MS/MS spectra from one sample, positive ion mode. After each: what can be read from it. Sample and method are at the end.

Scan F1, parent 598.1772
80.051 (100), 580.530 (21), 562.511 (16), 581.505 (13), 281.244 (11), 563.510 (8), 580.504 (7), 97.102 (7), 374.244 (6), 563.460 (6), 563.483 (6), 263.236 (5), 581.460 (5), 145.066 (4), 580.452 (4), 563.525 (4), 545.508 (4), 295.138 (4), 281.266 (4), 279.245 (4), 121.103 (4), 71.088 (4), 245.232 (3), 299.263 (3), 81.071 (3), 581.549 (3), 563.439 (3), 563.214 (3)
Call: Ion formula probably C26H32NO15+. RT = 10.5 min

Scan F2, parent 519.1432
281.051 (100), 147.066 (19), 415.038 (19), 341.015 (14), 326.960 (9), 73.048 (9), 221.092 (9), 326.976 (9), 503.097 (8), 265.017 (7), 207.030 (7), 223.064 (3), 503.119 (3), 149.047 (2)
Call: Likely siloxane background ion. RT = 10.5 min

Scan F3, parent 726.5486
708.538 (100, C41H74NO8+ loss of H2O), 546.488 (57, C35H64NO3+), 528.475 (45), 510.468 (40), 649.647 (36), 645.638 (29), 724.591 (29), 276.269 (25, C19H34N+), 667.665 (24), 381.388 (18), 252.231 (16, C16H30NO+), 647.641 (15), 482.469 (13), 681.638 (12), 366.300 (11, C22H40NO3+), 690.528 (10, C41H72NO7+ loss of 2 H2O), 708.492 (9), 498.462 (9), 724.622 (9), 383.409 (9), 645.606 (7), 259.239 (7), 348.290 (5, C22H38NO2+), 663.641 (5), 530.486 (5), 681.697 (5), 294.277 (5), 647.612 (4)
Call: C41H76NO9+; most likely C41H75NO9 as [M+H]+. No structure assigned. RT = 10.5 min

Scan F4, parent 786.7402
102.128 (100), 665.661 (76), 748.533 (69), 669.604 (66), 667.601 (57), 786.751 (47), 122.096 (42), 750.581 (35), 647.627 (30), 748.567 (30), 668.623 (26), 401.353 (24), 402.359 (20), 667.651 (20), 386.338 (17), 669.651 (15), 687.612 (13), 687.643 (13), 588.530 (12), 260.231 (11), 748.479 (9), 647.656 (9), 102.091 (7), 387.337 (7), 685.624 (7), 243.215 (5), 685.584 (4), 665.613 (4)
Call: By mass alone: 122.096 C8H12N+, 102.128 C6H16N+. No formula scored well. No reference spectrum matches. RT = 10.5 min

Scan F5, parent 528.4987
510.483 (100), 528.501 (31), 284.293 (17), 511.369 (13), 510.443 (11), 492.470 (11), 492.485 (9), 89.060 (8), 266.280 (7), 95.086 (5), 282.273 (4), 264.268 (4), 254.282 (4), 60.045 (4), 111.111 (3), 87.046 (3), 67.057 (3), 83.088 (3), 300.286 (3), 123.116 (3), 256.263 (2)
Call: Composition C32H66NO4+; not identified further. RT = 10.5 min

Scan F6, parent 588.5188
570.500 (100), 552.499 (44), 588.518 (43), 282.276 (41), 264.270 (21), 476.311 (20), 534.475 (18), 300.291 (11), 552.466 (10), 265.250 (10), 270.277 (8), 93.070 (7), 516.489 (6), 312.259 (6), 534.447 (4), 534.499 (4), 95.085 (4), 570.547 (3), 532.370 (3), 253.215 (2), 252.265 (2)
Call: Ion formula probably C34H70NO6+. A better scan would help confirm this. RT = 10.5 min

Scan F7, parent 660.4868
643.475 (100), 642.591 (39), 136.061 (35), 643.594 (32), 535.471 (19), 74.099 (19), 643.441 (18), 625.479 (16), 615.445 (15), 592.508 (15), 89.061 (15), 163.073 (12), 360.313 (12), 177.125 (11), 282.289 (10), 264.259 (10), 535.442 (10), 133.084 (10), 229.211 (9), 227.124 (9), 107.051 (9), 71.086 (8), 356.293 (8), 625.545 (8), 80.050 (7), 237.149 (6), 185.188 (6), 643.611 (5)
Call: By mass alone: 89.061 C4H9O2+, 80.050 C5H6N+, 71.086 C5H11+. No formula scored well. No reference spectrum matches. RT = 10.5 min

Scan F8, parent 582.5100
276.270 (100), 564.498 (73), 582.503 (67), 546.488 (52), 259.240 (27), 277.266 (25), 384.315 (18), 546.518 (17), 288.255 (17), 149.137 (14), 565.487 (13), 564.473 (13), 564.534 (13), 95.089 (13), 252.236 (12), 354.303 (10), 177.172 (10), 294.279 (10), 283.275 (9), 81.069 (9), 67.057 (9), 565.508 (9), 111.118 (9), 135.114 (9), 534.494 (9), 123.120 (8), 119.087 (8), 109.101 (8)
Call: Losses from the precursor: H2O to 564.498, 2 H2O to 546.488. By mass alone: 119.087 C9H11+, 109.101 C8H13+. No formula scored well. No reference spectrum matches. RT = 10.6 min

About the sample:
Source given for the study: unidentified soil organisms
Instrument: TripleTOF 5600
Method: positive mode, TripleTOF 5600
Material: soil
Data set: Nitrogen deposition soil samples
Keywords: untargeted soil metabolomics
MassIVE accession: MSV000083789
